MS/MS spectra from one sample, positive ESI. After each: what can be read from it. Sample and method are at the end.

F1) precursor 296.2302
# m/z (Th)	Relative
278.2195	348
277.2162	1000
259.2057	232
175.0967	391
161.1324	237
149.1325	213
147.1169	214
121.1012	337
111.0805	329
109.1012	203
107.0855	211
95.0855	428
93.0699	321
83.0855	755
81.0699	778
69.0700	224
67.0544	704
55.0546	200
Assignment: The ion is C18H31O3+. What was isolated is the M+1 isotope of that ion. tR 5.1 min.

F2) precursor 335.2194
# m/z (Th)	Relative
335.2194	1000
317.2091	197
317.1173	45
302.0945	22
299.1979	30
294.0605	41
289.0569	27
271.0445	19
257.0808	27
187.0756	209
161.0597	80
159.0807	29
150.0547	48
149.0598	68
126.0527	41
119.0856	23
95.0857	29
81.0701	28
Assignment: The ion is C18H32NaO4+. This scan alone may not settle the call. tR 5.1 min.

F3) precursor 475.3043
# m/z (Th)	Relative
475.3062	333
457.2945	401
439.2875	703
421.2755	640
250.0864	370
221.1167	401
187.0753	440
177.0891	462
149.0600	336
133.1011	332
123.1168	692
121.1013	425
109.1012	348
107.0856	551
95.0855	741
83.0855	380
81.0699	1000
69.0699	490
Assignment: Ion formula probably C28H43O6+. This scan alone may not settle the call. tR 5.1 min.
Assigned peaks: m/z 475.3062 C28H43O6+ (precursor) | m/z 457.2945 C28H41O5+ | m/z 221.1167 C13H17O3+ | m/z 187.0753 C12H11O2+ | m/z 149.0600 C9H9O2+ | m/z 133.1011 C10H13+ | m/z 123.1168 C9H15+ | m/z 121.1013 C9H13+ | m/z 109.1012 C8H13+ | m/z 107.0856 C8H11+ | m/z 95.0855 C7H11+ | m/z 83.0855 C6H11+ | m/z 81.0699 C6H9+ | m/z 69.0699 C5H9+

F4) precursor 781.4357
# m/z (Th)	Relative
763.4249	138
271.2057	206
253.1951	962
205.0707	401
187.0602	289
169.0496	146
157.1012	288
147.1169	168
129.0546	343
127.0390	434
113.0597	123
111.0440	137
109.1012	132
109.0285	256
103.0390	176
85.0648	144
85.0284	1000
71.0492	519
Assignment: Ion C41H65O14+, likely [M+H]+ of C41H64O14; structure open. Class: Steroids and steroid derivatives. tR 5.2 min.
Assigned peaks: m/z 763.4249 C41H63O13+ | m/z 271.2057 C19H27O+ | m/z 253.1951 C19H25+ | m/z 205.0707 C8H13O6+ | m/z 187.0602 C8H11O5+ | m/z 169.0496 C8H9O4+ | m/z 157.1012 C12H13+ | m/z 147.1169 C11H15+ | m/z 129.0546 C6H9O3+ | m/z 127.0390 C6H7O3+ | m/z 113.0597 C6H9O2+ | m/z 111.0440 C6H7O2+ | m/z 109.1012 C8H13+ | m/z 109.0285 C6H5O2+ | m/z 103.0390 C4H7O3+ | m/z 85.0648 C5H9O+ | m/z 85.0284 C4H5O2+ | m/z 71.0492 C4H7O+

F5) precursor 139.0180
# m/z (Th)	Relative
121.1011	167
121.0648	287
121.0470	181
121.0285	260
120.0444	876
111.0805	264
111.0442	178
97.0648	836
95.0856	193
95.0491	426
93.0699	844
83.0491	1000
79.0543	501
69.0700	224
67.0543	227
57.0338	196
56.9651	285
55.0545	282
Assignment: Likely calcium adduct ion: CaC4H7N2O+. This scan alone may not settle the call. tR 5.2 min.

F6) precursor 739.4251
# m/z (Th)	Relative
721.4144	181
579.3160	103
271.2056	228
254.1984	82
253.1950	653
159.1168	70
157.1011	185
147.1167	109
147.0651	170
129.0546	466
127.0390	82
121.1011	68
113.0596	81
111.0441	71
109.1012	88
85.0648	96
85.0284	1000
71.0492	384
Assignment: Tentatively CC1OC(OC2C(OC3CCC4(C)C(=CCC5C4CCC4(C)C5CC5OC6(CCC(CO)CO6)C(C)C54)C3)OC(CO)C(O)C2O)C(O)C(O)C1O or a related isomer (C39H62O13, [M+H]+). Class: Steroids and steroid derivatives. tR 5.2 min.
Assigned peaks: m/z 721.4144 C39H61O12+ | m/z 579.3160 C31H47O10+ | m/z 271.2056 C19H27O+ | m/z 253.1950 C19H25+ | m/z 159.1168 C12H15+ | m/z 157.1011 C12H13+ | m/z 147.1167 C11H15+ | m/z 147.0651 C6H11O4+ | m/z 129.0546 C6H9O3+ | m/z 127.0390 C6H7O3+ | m/z 121.1011 C9H13+ | m/z 113.0596 C6H9O2+ | m/z 111.0441 C6H7O2+ | m/z 109.1012 C8H13+ | m/z 85.0648 C5H9O+ | m/z 85.0284 C4H5O2+ | m/z 71.0492 C4H7O+

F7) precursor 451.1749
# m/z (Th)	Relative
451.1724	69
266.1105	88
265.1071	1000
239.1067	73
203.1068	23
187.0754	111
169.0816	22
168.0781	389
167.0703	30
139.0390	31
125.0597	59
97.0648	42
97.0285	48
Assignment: Ion formula probably C26H27O7+. Another ion of the same compound would help confirm this. tR 5.2 min.
Assigned peaks: m/z 451.1724 C26H27O7+ (precursor) | m/z 265.1071 C14H17O5+ | m/z 239.1067 C16H15O2+ | m/z 187.0754 C12H11O2+ | m/z 168.0781 C9H12O3+• | m/z 125.0597 C7H9O2+ | m/z 97.0648 C6H9O+ | m/z 97.0285 C5H5O2+

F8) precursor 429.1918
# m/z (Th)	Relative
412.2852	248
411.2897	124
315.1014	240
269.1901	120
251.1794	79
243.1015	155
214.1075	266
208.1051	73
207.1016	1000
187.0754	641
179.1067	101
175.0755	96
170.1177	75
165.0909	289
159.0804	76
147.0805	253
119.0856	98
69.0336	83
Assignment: Ion formula probably C24H29O7+. This scan alone may not settle the call. tR 5.3 min.
Assigned peaks: m/z 315.1014 C21H15O3+ | m/z 269.1901 C19H25O+ | m/z 251.1794 C19H23+ | m/z 243.1015 C15H15O3+ | m/z 207.1016 C12H15O3+ | m/z 187.0754 C12H11O2+ | m/z 179.1067 C11H15O2+ | m/z 175.0755 C11H11O2+ | m/z 165.0909 C10H13O2+ | m/z 159.0804 C11H11O+ | m/z 147.0805 C10H11O+ | m/z 119.0856 C9H11+ | m/z 69.0336 C4H5O+

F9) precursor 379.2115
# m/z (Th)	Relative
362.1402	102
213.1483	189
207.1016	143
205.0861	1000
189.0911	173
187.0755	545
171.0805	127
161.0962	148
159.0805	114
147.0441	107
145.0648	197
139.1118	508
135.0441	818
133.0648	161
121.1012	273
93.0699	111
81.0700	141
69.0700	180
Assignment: The ion is C21H31O6+. This scan alone may not settle the call. tR 5.3 min.
Assigned peaks: m/z 213.1483 C12H21O3+ | m/z 207.1016 C12H15O3+ | m/z 205.0861 C12H13O3+ | m/z 189.0911 C12H13O2+ | m/z 187.0755 C12H11O2+ | m/z 171.0805 C12H11O+ | m/z 161.0962 C11H13O+ | m/z 159.0805 C11H11O+ | m/z 147.0441 C9H7O2+ | m/z 145.0648 C10H9O+ | m/z 139.1118 C9H15O+ | m/z 135.0441 C8H7O2+ | m/z 133.0648 C9H9O+ | m/z 121.1012 C9H13+ | m/z 93.0699 C7H9+ | m/z 81.0700 C6H9+ | m/z 69.0700 C5H9+

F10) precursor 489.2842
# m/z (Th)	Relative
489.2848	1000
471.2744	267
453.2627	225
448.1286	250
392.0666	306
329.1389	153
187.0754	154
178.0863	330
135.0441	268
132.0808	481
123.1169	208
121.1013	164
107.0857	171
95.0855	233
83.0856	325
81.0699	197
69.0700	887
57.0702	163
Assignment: Ion formula probably C28H41O7+. tR 5.3 min.
Assigned peaks: m/z 489.2848 C28H41O7+ (precursor) | m/z 471.2744 C28H39O6+ | m/z 453.2627 C28H37O5+ | m/z 329.1389 C19H21O5+ | m/z 187.0754 C12H11O2+ | m/z 135.0441 C8H7O2+ | m/z 123.1169 C9H15+ | m/z 121.1013 C9H13+ | m/z 107.0857 C8H11+ | m/z 95.0855 C7H11+ | m/z 83.0856 C6H11+ | m/z 81.0699 C6H9+ | m/z 69.0700 C5H9+ | m/z 57.0702 C4H9+

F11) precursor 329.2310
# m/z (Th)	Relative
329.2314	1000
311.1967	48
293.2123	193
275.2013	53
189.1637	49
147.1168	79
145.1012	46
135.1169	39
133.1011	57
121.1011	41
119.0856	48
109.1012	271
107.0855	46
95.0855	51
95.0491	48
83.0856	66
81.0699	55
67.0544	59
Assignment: By mass alone: 147.1168 C11H15+, 145.1012 C11H13+, 135.1169 C10H15+, 133.1011 C10H13+, 121.1011 C9H13+, 119.0856 C9H11+, 109.1012 C8H13+, 107.0855 C8H11+, 95.0855 C7H11+, 95.0491 C6H7O+, 83.0856 C6H11+, 81.0699 C6H9+, 67.0544 C5H7+. No confident formula. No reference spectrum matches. tR 5.4 min.

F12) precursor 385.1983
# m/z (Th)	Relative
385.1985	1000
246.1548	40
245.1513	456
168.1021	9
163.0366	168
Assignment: Ion C21H30NaO5+, likely [M+Na]+ of C21H30O5; structure open. tR 5.4 min.
Assigned peaks: m/z 385.1985 C21H30NaO5+ (precursor) | m/z 245.1513 C14H22NaO2+ | m/z 163.0366 C7H8NaO3+
Structure candidates for C21H30O5 [M+Na]+, most likely first: Talarolutin A, CC1CC(=O)C2=C(O1)OC1(C)CCC3C(C)(C)C(O)CC(=O)C3(C)C1C2 (6%) | CC1CC(=O)C2=C(O1)OC1(C)CCC3(O)C(C)(C)CCC(=O)C3(C)C1C2 (4%) | not listed (90%)

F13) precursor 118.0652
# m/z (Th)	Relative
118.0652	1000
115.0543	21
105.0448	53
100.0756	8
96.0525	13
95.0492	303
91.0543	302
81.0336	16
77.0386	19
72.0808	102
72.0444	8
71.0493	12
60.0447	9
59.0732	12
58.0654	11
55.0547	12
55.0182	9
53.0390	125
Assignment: The ion is C8H8N+. tR 5.4 min.

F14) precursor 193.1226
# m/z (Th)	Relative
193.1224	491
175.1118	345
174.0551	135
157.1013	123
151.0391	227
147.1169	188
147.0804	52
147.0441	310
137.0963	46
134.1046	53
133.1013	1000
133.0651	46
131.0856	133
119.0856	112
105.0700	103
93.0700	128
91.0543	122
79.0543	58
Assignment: [M+H-H2O]+ of C12H18O3; probably Jasmonic acid, CCC=CCC1C(=O)CCC1CC(=O)O or a near isomer. tR 5.4 min.
Assigned peaks: m/z 193.1224 C12H17O2+ (precursor) | m/z 175.1118 C12H15O+ | m/z 157.1013 C12H13+ | m/z 147.1169 C11H15+ | m/z 147.0804 C10H11O+ | m/z 137.0963 C9H13O+ | m/z 133.1013 C10H13+ | m/z 133.0651 C9H9O+ | m/z 131.0856 C10H11+ | m/z 119.0856 C9H11+ | m/z 105.0700 C8H9+ | m/z 93.0700 C7H9+ | m/z 91.0543 C7H7+ | m/z 79.0543 C6H7+
Structure candidates for C12H18O3 [M+H-H2O]+, most likely first: Jasmonic acid, CCC=CCC1C(=O)CCC1CC(=O)O (22%) | not listed (78%)

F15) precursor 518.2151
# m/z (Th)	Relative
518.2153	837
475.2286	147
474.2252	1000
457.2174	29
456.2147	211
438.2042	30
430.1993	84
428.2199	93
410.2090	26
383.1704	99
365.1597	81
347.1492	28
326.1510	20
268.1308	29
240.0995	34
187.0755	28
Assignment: Ion C28H33NNaO7+, likely [M+Na]+ of C28H33NO7; structure open. Class: Cytochalasans. tR 5.4 min.
Assigned peaks: m/z 518.2153 C28H33NNaO7+ (precursor) | m/z 474.2252 C27H33NNaO5+ | m/z 456.2147 C27H31NNaO4+ | m/z 430.1993 C25H29NNaO4+ | m/z 428.2199 C26H31NNaO3+ | m/z 365.1597 C19H25O7+
Structure candidates for C28H33NO7 [M+Na]+, most likely first: Cytochalasine, CC1CC=CC2C3OC3(C)C(C)C3C(Cc4ccccc4)NC(=O)C23OC(=O)OC=CC(C)(O)C1=O (30%) | CC1=C2C(Cc3ccccc3)NC(=O)C23OC(=O)OC=CC(C)(O)C(=O)C(C)CC=CC3C(O)C1C (24%) | not listed (46%)

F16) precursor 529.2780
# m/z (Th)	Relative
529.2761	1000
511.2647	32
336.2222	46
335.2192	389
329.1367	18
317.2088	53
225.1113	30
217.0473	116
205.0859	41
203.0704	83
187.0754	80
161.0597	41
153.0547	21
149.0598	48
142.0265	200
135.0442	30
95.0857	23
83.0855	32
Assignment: Ion C28H42NaO8+, likely [M+Na]+ of C28H42O8; structure open. This scan alone may not settle the call. tR 5.4 min.
Assigned peaks: m/z 529.2761 C28H42NaO8+ (precursor) | m/z 335.2192 C18H32NaO4+ | m/z 329.1367 C17H22NaO5+ | m/z 317.2088 C18H30NaO3+ | m/z 225.1113 C12H17O4+ | m/z 217.0473 C10H10NaO4+ | m/z 205.0859 C12H13O3+ | m/z 203.0704 C12H11O3+ | m/z 187.0754 C12H11O2+ | m/z 161.0597 C10H9O2+ | m/z 153.0547 C8H9O3+ | m/z 149.0598 C9H9O2+ | m/z 142.0265 C6H6O4+• | m/z 135.0442 C8H7O2+ | m/z 95.0857 C7H11+ | m/z 83.0855 C6H11+

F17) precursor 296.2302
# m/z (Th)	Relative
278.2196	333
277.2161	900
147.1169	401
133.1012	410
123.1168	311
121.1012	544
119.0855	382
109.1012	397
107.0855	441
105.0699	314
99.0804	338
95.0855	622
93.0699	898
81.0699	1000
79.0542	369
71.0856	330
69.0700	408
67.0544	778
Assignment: Ion C18H31O3+, likely [M+H]+ of C18H30O3; structure open. What was isolated is the M+1 isotope of that ion. tR 5.5 min.

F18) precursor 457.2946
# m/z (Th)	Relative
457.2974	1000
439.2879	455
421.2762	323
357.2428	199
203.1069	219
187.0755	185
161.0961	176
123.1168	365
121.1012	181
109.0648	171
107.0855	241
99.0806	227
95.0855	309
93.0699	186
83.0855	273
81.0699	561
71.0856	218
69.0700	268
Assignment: Ion formula probably C28H41O5+. tR 5.5 min.
Assigned peaks: m/z 457.2974 C28H41O5+ (precursor) | m/z 357.2428 C23H33O3+ | m/z 203.1069 C13H15O2+ | m/z 187.0755 C12H11O2+ | m/z 161.0961 C11H13O+ | m/z 123.1168 C9H15+ | m/z 121.1012 C9H13+ | m/z 109.0648 C7H9O+ | m/z 107.0855 C8H11+ | m/z 99.0806 C6H11O+ | m/z 95.0855 C7H11+ | m/z 93.0699 C7H9+ | m/z 83.0855 C6H11+ | m/z 81.0699 C6H9+ | m/z 71.0856 C5H11+ | m/z 69.0700 C5H9+

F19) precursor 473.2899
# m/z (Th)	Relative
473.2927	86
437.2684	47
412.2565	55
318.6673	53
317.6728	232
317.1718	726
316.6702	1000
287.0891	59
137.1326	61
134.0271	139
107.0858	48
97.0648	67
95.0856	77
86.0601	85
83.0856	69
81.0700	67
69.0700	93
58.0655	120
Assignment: The ion is C28H41O6+. This scan alone may not settle the call. Much of the strong signal is not assigned to this ion. tR 5.5 min.

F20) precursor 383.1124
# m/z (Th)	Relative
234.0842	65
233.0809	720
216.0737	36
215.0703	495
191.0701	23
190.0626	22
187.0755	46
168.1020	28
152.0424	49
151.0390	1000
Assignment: [M+H]+ of C21H18O7; best candidate, uncertain: mitorubrin, CC=CC1=CC2=CC(=O)C(C)(OC(=O)c3c(C)cc(O)cc3O)C(=O)C2=CO1. tR 5.5 min.
Assigned peaks: m/z 233.0809 C13H13O4+ | m/z 215.0703 C13H11O3+ | m/z 187.0755 C12H11O2+ | m/z 151.0390 C8H7O3+
Structure candidates, most likely first: mitorubrin, CC=CC1=CC2=CC(=O)C(C)(OC(=O)c3c(C)cc(O)cc3O)C(=O)C2=CO1 as [M+H]+ (56%) | Purpurquinone C, CC=CC1=CC2=CC(=O)C(C)(OC(=O)c3c(C)cc(O)cc3O)C(=O)C2(O)CO1 as [M+H-H2O]+ (3%) | Talaraculone F, Cc1cc(O)cc(O)c1C(=O)OC1C2=COC(C=CCO)=CC2=CC(=O)C1(C)O as [M+H-H2O]+ (3%) | not listed (38%)

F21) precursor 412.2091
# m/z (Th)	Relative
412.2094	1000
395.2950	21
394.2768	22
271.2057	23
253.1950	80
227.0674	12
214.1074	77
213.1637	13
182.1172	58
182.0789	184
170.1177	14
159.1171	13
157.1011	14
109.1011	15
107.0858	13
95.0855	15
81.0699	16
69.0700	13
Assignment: Ion C22H31NNaO5+, likely [M+Na]+ of C22H31NO5; structure open. This scan alone may not settle the call. tR 5.5 min.
Assigned peaks: m/z 412.2094 C22H31NNaO5+ (precursor) | m/z 271.2057 C19H27O+ | m/z 253.1950 C19H25+ | m/z 227.0674 C12H12NaO3+ | m/z 214.1074 C10H16NO4+ | m/z 213.1637 C16H21+ | m/z 182.1172 C10H16NO2+ | m/z 182.0789 C7H13NNaO3+ | m/z 170.1177 C9H16NO2+ | m/z 159.1171 C12H15+ | m/z 157.1011 C12H13+ | m/z 109.1011 C8H13+ | m/z 107.0858 C8H11+ | m/z 95.0855 C7H11+ | m/z 81.0699 C6H9+ | m/z 69.0700 C5H9+

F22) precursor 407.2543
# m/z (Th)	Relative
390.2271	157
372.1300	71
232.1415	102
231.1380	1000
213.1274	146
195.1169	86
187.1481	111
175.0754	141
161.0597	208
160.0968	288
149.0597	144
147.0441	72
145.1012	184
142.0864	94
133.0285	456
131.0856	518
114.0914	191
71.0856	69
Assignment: [M+NH4]+ of C22H31NO5; best candidate, uncertain: Purpuride D, CC(=O)NC(C(=O)OC1CCC(C)(C)C2C=CC3=C(COC3=O)C12C)C(C)C. tR 5.5 min.
Assigned peaks: m/z 390.2271 C22H32NO5+ | m/z 231.1380 C15H19O2+ | m/z 213.1274 C15H17O+ | m/z 195.1169 C15H15+ | m/z 187.1481 C14H19+ | m/z 175.0754 C11H11O2+ | m/z 161.0597 C10H9O2+ | m/z 160.0968 C7H14NO3+ | m/z 149.0597 C9H9O2+ | m/z 147.0441 C9H7O2+ | m/z 145.1012 C11H13+ | m/z 142.0864 C7H12NO2+ | m/z 133.0285 C8H5O2+ | m/z 131.0856 C10H11+ | m/z 114.0914 C6H12NO+ | m/z 71.0856 C5H11+
Structure candidates for C22H31NO5 [M+NH4]+, most likely first: Purpuride D, CC(=O)NC(C(=O)OC1CCC(C)(C)C2C=CC3=C(COC3=O)C12C)C(C)C (67%) | not listed (33%)

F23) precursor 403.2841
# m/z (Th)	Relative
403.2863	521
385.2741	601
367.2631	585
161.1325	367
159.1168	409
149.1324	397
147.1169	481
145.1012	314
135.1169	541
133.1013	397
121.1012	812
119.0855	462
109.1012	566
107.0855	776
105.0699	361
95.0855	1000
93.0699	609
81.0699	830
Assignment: [M+H]+ of C25H38O4; best candidate, uncertain: terpestacin, CC1=CCC2(C)C(=O)C(O)=C(C(C)CO)C2CC=C(C)C(O)CCC(C)=CCC1. tR 5.6 min.
Assigned peaks: m/z 403.2863 C25H39O4+ (precursor) | m/z 385.2741 C25H37O3+ | m/z 367.2631 C25H35O2+ | m/z 161.1325 C12H17+ | m/z 159.1168 C12H15+ | m/z 149.1324 C11H17+ | m/z 147.1169 C11H15+ | m/z 145.1012 C11H13+ | m/z 135.1169 C10H15+ | m/z 133.1013 C10H13+ | m/z 121.1012 C9H13+ | m/z 119.0855 C9H11+ | m/z 109.1012 C8H13+ | m/z 107.0855 C8H11+ | m/z 105.0699 C8H9+ | m/z 95.0855 C7H11+ | m/z 93.0699 C7H9+ | m/z 81.0699 C6H9+
Structure candidates for C25H38O4 [M+H]+, most likely first: terpestacin, CC1=CCC2(C)C(=O)C(O)=C(C(C)CO)C2CC=C(C)C(O)CCC(C)=CCC1 (51%) | not listed (49%)

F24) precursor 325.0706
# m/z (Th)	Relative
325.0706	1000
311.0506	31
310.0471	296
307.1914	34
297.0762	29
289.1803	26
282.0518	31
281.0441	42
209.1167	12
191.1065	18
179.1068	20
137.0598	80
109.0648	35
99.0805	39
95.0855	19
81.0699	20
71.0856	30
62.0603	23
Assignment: [M+H]+ of C18H12O6; best candidate, uncertain: Sterigmatocystin, COc1cc2c(c3oc4cccc(O)c4c(=O)c13)C1C=COC1O2. tR 5.6 min.
Assigned peaks: m/z 325.0706 C18H13O6+ (precursor) | m/z 310.0471 C17H10O6+• | m/z 297.0762 C17H13O5+ | m/z 282.0518 C16H10O5+• | m/z 281.0441 C16H9O5+
Structure candidates for C18H12O6 [M+H]+, most likely first: Sterigmatocystin, COc1cc2c(c3oc4cccc(O)c4c(=O)c13)C1C=COC1O2 (69%) | 4-(furan-3-yl)-3,8-dihydroxy-1-methoxyxanthen-9-one, COc1cc(O)c(-c2ccoc2)c2oc3cccc(O)c3c(=O)c12 (3%) | not listed (28%)

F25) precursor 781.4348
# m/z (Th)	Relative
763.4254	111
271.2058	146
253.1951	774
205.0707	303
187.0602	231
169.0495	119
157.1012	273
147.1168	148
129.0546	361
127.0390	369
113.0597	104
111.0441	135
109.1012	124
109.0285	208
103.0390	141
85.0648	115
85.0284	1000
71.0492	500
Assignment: Ion C41H65O14+, likely [M+H]+ of C41H64O14; structure open. Class: Steroids and steroid derivatives. tR 5.6 min.
Assigned peaks: m/z 763.4254 C41H63O13+ | m/z 271.2058 C19H27O+ | m/z 253.1951 C19H25+ | m/z 205.0707 C8H13O6+ | m/z 187.0602 C8H11O5+ | m/z 169.0495 C8H9O4+ | m/z 157.1012 C12H13+ | m/z 147.1168 C11H15+ | m/z 129.0546 C6H9O3+ | m/z 127.0390 C6H7O3+ | m/z 113.0597 C6H9O2+ | m/z 111.0441 C6H7O2+ | m/z 109.1012 C8H13+ | m/z 109.0285 C6H5O2+ | m/z 103.0390 C4H7O3+ | m/z 85.0648 C5H9O+ | m/z 85.0284 C4H5O2+ | m/z 71.0492 C4H7O+

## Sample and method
Organism or sample type: Alternaria
MS platform: Q Exactive
Study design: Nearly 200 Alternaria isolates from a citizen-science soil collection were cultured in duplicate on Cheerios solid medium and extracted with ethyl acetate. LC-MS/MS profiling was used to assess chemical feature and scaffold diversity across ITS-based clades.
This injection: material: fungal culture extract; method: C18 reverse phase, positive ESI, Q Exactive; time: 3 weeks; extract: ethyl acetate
Data set: Chemical and Genetic Fungal Diversity
Repository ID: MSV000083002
